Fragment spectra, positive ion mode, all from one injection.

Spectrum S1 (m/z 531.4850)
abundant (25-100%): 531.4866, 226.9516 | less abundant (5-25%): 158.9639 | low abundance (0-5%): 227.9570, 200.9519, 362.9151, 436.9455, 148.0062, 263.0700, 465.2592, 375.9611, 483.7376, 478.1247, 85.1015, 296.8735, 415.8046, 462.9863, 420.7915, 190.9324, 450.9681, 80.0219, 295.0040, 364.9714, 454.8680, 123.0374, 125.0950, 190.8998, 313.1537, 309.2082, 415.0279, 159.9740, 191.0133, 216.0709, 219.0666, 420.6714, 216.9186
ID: Tentative composition C32H64N2NaO2+. Another ion of the same compound would help confirm this. Eluted at 9.6 min.

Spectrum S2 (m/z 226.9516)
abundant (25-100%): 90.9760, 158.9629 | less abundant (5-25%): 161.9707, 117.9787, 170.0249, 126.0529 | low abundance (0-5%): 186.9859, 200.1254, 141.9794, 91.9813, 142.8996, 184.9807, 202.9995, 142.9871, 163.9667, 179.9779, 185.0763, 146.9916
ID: Reads as inorganic or metal-containing ion. (p = 0.80). Eluted at 9.2 min.

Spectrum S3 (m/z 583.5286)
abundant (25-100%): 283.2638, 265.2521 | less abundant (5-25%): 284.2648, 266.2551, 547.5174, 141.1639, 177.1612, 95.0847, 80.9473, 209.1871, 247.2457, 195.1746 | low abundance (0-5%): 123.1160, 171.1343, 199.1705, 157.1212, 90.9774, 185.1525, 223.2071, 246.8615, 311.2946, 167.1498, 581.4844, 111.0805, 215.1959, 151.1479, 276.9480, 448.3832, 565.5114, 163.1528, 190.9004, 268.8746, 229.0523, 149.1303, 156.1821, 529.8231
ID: Ion formula C36H71O5+; adduct and structure open. This scan alone may not settle the call. (p = 0.91). Eluted at 9.4 min.
Fragment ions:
- m/z 283.2638 C18H35O2+
- m/z 265.2521 C18H33O+
- m/z 195.1746 C13H23O+
- m/z 141.1639 C10H21+
- m/z 123.1160 C9H15+
- m/z 95.0847 C7H11+
Chance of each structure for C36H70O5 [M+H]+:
- 12-(12-hydroxyoctadecanoyloxy)octadecanoic acid, CCCCCCC(O)CCCCCCCCCCC(=O)OC(CCCCCC)CCCCCCCCCCC(=O)O 0.19
- 2-(2-hexadecanoyloxyethoxy)ethyl hexadecanoate, CCCCCCCCCCCCCCCC(=O)OCCOCCOC(=O)CCCCCCCCCCCCCCC 0.09
- 12-(7-hydroxyoctadecanoyloxy)octadecanoic acid, CCCCCCCCCCCC(O)CCCCCC(=O)OC(CCCCCC)CCCCCCCCCCC(=O)O 0.07
- 2-(12-hydroxyoctadecanoyloxy)octadecanoic acid, CCCCCCCCCCCCCCCCC(OC(=O)CCCCCCCCCCC(O)CCCCCC)C(=O)O 0.05
- 4-(12-hydroxyoctadecanoyloxy)octadecanoic acid, CCCCCCCCCCCCCCC(CCC(=O)O)OC(=O)CCCCCCCCCCC(O)CCCCCC 0.03
- not listed 0.57

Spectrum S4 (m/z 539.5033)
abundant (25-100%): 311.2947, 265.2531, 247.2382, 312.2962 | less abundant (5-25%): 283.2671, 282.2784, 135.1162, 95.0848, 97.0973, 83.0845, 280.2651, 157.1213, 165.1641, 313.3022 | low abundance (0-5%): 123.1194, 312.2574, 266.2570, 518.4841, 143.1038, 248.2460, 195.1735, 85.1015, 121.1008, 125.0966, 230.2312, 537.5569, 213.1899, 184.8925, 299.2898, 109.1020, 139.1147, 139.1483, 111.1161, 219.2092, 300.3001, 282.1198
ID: Ion formula C34H67O4+; adduct and structure open. This scan alone may not settle the call. (p = 0.93). Eluted at 9.3 min.
Fragment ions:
- m/z 311.2947 C20H39O2+
- m/z 265.2531 C18H33O+
- m/z 195.1735 C13H23O+
- m/z 165.1641 C12H21+
- m/z 135.1162 C10H15+
- m/z 125.0966 C8H13O+
- m/z 121.1008 C9H13+
- m/z 95.0848 C7H11+
- m/z 85.1015 C6H13+

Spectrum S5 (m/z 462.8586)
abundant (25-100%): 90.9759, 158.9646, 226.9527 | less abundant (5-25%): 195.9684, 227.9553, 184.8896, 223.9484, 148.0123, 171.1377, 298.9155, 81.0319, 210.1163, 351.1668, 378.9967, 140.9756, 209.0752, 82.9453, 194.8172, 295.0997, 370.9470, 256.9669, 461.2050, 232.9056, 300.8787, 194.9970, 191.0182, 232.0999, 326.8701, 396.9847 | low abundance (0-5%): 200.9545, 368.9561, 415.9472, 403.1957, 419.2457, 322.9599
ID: Reads as inorganic or metal-containing ion. (p = 0.65). Eluted at 9.6 min.

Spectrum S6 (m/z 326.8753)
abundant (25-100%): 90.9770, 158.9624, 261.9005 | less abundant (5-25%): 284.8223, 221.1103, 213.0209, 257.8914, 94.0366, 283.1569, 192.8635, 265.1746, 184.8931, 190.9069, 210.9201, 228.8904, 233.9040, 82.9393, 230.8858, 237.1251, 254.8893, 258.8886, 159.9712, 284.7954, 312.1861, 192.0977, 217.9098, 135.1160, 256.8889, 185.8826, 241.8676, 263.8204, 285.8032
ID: Reads as inorganic or metal-containing ion. (p = 0.65). Eluted at 9.2 min.

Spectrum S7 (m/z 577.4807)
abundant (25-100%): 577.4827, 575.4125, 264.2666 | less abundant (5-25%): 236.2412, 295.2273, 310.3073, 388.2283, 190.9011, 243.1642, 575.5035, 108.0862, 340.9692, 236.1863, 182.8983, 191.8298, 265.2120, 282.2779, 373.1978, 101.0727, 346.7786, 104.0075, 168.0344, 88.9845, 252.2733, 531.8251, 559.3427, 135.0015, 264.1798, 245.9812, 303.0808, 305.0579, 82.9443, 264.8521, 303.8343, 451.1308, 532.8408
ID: Tentative composition C34H66NaO5+. This scan alone may not settle the call. Eluted at 8.9 min.

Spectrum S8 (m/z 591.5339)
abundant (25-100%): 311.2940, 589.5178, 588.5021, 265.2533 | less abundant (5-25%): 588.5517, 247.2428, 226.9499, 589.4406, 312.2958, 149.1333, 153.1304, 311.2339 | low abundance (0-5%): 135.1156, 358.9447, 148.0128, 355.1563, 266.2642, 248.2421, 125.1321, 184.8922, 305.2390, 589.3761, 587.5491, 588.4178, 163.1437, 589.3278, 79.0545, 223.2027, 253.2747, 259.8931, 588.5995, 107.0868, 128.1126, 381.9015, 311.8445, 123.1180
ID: Ion formula C38H71O4+; adduct and structure open. This scan alone may not settle the call. (p = 0.91). Eluted at 9.4 min.
Fragment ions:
- m/z 311.2940 C20H39O2+
- m/z 265.2533 C18H33O+
- m/z 247.2428 C18H31+
- m/z 149.1333 C11H17+

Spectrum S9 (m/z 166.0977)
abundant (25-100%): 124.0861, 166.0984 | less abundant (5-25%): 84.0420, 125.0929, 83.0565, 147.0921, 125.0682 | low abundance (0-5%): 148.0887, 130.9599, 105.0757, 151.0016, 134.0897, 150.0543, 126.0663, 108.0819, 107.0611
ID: Likely formula C8H11N3O ([M+H]+, ion C8H12N3O+). This scan alone may not settle the call. (p = 0.91). Eluted at 9.0 min.
Fragment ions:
- m/z 166.0984 C8H12N3O+ (precursor)
- m/z 124.0861 C6H10N3+ loss of C2H2O
Chance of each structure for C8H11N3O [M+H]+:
- CC(=O)Nc1cnc(C)nc1C (in silico) 0.07
- N-(2,5-dimethylpyrimidin-4-yl)acetamide, CC(=O)Nc1nc(C)ncc1C (in silico) 0.06
- N-(4,6-dimethylpyrimidin-2-yl)acetamide, CC(=O)Nc1nc(C)cc(C)n1 0.05
- 1-(4,6-dimethyl-1,3,5-triazin-2-yl)propan-2-one, CC(=O)Cc1nc(C)nc(C)n1 0.05
- not listed 0.77

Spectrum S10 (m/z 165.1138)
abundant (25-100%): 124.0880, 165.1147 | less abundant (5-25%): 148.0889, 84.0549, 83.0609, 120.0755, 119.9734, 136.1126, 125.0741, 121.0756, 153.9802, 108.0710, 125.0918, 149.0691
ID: Ion formula C8H13N4+; adduct and structure open. This scan alone may not settle the call. (p = 0.98). Eluted at 9.4 min.
Fragment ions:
- m/z 165.1147 C8H13N4+ (precursor)
- m/z 124.0880 C6H10N3+ loss of C2H3N
- m/z 121.0756 C7H9N2+ loss of CH4N2
- m/z 84.0549 C3H6N3+ loss of C5H7N
- m/z 83.0609 C4H7N2+ loss of C4H6N2

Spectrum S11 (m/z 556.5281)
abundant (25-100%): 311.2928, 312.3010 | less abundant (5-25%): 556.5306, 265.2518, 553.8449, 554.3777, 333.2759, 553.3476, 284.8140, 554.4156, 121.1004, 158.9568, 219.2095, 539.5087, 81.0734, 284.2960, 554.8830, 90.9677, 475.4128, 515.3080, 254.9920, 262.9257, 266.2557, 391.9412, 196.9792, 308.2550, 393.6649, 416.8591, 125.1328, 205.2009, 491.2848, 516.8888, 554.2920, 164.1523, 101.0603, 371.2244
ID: Low-mass fragments fit 125.1328 C9H17+, 101.0603 C5H9O2+. Eluted at 9.3 min.

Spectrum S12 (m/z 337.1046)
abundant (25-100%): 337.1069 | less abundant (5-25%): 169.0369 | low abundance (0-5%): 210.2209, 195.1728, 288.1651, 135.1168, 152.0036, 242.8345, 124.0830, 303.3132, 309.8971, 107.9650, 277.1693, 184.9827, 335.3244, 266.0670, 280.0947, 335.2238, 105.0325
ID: Tentative composition C18H18NaO5+. This scan alone may not settle the call. Eluted at 9.0 min.

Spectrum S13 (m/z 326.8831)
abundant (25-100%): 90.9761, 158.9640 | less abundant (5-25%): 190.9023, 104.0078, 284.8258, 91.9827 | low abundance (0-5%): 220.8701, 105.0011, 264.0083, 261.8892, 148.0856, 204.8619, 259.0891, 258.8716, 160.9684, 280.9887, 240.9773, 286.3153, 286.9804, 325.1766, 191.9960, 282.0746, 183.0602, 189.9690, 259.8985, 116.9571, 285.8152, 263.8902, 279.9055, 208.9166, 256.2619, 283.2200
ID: Reads as inorganic or metal-containing ion. This scan alone may not settle the call. (p = 0.61). Eluted at 9.6 min.

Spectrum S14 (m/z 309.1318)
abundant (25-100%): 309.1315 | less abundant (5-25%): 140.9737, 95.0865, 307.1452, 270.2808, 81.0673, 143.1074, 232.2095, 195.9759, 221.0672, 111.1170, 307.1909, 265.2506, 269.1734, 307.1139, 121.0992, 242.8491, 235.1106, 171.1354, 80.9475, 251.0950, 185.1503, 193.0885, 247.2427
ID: Tentative composition C12H17N6O4+. This spectrum alone may not be enough to confirm it. Eluted at 9.5 min.

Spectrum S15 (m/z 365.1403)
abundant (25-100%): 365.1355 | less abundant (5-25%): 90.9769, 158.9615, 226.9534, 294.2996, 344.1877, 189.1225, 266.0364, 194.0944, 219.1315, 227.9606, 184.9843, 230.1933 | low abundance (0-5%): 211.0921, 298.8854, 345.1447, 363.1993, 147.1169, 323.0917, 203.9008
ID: Neutral losses: C3H6 to 323.0917. Low-mass fragments fit 147.1169 C11H15+. Eluted at 9.5 min.

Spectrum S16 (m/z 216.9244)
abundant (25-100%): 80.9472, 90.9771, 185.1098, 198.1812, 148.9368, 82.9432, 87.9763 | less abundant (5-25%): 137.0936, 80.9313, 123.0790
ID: Reads as inorganic or metal-containing ion. (p = 0.65). Eluted at 9.6 min.

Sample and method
Organism or sample type: Homo sapiens
Mass spectrometer: impact
Run details: extract: ethanol-water (9:1); time: day 24; material: feces; clinical group: healthy; method: C18 reverse phase, ESI positive, Maxis Impact HD
Project: Malawi Legume Study
